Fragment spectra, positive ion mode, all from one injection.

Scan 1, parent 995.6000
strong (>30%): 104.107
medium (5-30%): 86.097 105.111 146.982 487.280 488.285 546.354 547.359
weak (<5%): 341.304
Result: Low-mass fragments fit 104.107 C5H14NO+, 86.097 C5H12N+. Commonly read as 104.107 (choline), 86.097 (leucine or isoleucine immonium), though other structures fit. Eluted at 413 s.

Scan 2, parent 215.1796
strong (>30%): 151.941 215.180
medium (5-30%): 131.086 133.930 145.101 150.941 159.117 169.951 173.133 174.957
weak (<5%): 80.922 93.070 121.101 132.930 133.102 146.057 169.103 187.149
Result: Ion formula probably C16H23+. The call may need more than this one scan. Much of the strong signal is not assigned to this ion. Eluted at 514 s.

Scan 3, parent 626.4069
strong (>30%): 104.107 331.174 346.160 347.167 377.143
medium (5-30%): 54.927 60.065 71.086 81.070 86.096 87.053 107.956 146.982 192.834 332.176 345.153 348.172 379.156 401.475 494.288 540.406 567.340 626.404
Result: Low-mass fragments fit 104.107 C5H14NO+, 86.096 C5H12N+, 81.070 C6H9+, 71.086 C5H11+. Commonly read as 104.107 (choline), though other structures fit. Eluted at 472 s.

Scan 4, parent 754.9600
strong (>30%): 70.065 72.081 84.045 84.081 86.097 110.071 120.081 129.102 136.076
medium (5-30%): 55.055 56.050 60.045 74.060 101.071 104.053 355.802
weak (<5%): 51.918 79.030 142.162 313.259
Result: Low-mass fragments fit 136.076 C8H10NO+, 120.081 C8H10N+, 110.071 C5H8N3+, 101.071 C4H9N2O+, 86.097 C5H12N+, 84.081 C5H10N+, 84.045 C4H6NO+, 74.060 C3H8NO+, 72.081 C4H10N+, 70.065 C4H8N+, 60.045 C2H6NO+, 56.050 C3H6N+, 55.055 C4H7+. Commonly read as 136.076 (tyrosine immonium), 120.081 (phenylalanine immonium), 110.071 (histidine immonium), though other structures fit. Eluted at 715 s.

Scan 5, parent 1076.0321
strong (>30%): 264.269 [C18H34N+]
medium (5-30%): 122.898 152.065 204.022 265.274 273.945 466.983 520.507 548.618 732.982 812.690 1030.243
Result: Ion C68H135N2O6+, likely [M+NH4]+ of C68H131NO6; structure open. Eluted at 623 s.
Possible structures for C68H131NO6 [M+NH4]+ (probability): CCCCCC=CCC=CCCCCCCCC(=O)OCCCCCCCCCCCCCCCCCCCCCCCCCCCCCCCC(=O)NC(CO)C(O)C(O)CCCCCCCCCCCCCC 13%; something else 87%

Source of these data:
Source: Mus musculus
MS platform: Q Exactive
Extract: methanol-water (1:1)
Method: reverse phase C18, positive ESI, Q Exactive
Dataset: ABX 3D Mouse Plates 1-16
Keywords: 3DMouse
